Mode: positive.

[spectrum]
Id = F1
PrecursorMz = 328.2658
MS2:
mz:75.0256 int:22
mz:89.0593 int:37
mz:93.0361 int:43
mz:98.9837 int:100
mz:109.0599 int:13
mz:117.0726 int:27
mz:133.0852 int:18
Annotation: No annotation. The spectrum may be mixed. RT = 791 s Energy setting: 35.

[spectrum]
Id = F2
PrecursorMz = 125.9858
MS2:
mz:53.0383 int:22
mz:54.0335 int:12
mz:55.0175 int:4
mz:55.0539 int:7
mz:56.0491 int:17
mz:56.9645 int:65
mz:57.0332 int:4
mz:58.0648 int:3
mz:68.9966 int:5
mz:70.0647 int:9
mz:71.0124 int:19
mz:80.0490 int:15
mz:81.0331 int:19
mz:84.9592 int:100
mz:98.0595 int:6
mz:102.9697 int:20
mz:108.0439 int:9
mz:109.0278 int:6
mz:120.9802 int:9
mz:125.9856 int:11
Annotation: Likely calcium adduct ion: CaC3H4NO2+. (p = 0.60) The spectrum may be mixed. RT = 792 s Energy setting: 35.

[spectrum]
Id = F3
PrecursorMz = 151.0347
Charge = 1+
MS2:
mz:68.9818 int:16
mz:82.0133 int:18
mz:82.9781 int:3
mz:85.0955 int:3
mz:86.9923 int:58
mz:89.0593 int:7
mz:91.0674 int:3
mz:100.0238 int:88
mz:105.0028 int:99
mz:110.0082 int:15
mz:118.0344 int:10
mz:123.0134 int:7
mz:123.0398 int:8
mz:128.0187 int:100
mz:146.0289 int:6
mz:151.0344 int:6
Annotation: Likely magnesium adduct ion: MgC5H7N2O2+. (p = 0.79). RT = 792 s Energy setting: 35.

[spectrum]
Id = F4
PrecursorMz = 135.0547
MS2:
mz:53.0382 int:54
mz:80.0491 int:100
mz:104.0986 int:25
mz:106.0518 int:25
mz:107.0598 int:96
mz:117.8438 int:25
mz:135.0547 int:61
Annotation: Ion C7H7N2O+, likely [M+H]+ of C7H6N2O; structure open. (p = 0.86). RT = 792 s Energy setting: 35.
Annotated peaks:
  135.0547: C7H7N2O+ precursor
  107.0598: C6H7N2+ loss of CO
  106.0518: C6H6N2+•
  80.0491: C5H6N+ loss of C2HNO
  53.0382: C4H5+ loss of C3H2N2O

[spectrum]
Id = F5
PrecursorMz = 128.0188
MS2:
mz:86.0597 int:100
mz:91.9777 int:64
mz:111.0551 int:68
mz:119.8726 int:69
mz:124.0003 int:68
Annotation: Likely magnesium adduct ion: MgC3H6NO3+. A better scan would help confirm this. (p = 0.78). RT = 792 s Energy setting: 35.

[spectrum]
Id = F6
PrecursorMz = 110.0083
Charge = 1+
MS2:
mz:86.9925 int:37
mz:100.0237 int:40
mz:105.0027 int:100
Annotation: Likely magnesium adduct ion: MgC3H4NO2+. (p = 0.96). RT = 792 s Energy setting: 35.

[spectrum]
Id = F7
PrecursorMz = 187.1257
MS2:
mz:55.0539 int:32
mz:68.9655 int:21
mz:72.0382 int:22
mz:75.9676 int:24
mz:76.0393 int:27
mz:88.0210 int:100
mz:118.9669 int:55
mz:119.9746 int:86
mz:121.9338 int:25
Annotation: The ion is C9H19N2S+. A better scan would help confirm this. Much of the strong signal is not assigned to this ion. RT = 792 s Energy setting: 35.

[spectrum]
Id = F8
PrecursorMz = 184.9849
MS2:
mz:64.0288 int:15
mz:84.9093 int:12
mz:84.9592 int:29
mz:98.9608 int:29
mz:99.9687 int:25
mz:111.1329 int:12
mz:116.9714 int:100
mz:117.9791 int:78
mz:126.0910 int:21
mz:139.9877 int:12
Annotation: Likely inorganic or metal-containing ion. (p = 0.80). RT = 793 s Energy setting: 35.

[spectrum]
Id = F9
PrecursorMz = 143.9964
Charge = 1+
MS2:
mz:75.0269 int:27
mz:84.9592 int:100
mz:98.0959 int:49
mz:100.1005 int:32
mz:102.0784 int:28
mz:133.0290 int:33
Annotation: Likely inorganic or metal-containing ion. A better scan would help confirm this. (p = 0.78). RT = 793 s Energy setting: 35.

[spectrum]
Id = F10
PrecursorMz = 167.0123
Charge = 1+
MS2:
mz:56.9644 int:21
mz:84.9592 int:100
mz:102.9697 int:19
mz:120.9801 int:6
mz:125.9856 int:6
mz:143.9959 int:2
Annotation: Likely inorganic or metal-containing ion. (p = 0.80). RT = 793 s Energy setting: 35.

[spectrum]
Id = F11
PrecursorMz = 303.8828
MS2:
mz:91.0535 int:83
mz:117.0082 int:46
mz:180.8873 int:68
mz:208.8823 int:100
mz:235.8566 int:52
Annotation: Likely inorganic or metal-containing ion. (p = 0.80) The spectrum may be mixed. RT = 794 s Energy setting: 35.

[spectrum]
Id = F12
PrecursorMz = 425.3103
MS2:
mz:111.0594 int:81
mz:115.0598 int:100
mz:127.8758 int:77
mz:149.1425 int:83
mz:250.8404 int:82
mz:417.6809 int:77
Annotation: Ion formula probably C21H45O8+. A better scan would help confirm this. Much of the strong signal is not assigned to this ion. RT = 794 s Energy setting: 35.

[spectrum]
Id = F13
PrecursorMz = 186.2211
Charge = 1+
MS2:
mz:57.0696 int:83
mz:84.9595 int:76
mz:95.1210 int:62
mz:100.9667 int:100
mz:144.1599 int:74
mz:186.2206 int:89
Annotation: The ion is C12H28N+. A better scan would help confirm this. Much of the strong signal is not assigned to this ion. RT = 794 s Energy setting: 35.

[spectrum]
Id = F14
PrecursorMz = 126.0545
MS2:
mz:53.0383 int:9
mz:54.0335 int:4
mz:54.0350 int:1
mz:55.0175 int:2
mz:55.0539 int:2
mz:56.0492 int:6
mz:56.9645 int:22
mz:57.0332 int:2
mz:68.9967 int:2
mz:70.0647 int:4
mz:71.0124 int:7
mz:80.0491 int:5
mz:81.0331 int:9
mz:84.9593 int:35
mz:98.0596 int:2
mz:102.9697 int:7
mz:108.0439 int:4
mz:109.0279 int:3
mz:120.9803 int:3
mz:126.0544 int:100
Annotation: Ion C6H8NO2+, likely [M+H]+ of C6H7NO2; structure open. RT = 794 s Energy setting: 35.

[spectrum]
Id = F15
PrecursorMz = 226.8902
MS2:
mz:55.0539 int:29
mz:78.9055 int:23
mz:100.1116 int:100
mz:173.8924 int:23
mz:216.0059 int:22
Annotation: No annotation. The spectrum may be mixed. RT = 794 s Energy setting: 35.

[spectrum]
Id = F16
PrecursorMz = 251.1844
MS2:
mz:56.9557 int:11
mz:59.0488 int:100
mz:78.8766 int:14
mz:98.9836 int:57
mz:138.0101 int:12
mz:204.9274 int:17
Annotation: The ion is C12H27O5+. A better scan would help confirm this. RT = 794 s Energy setting: 35.

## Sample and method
Sample origin: Homo sapiens
Instrument: Obitrap ID-X Tribrid
Sample: clinical group: deceased body donor; time: 2-10 days (fresh, pre-placement); material: tibial bone; method: HILIC, positive ESI, metabolomics; decomposition stage: Fresh
Dataset: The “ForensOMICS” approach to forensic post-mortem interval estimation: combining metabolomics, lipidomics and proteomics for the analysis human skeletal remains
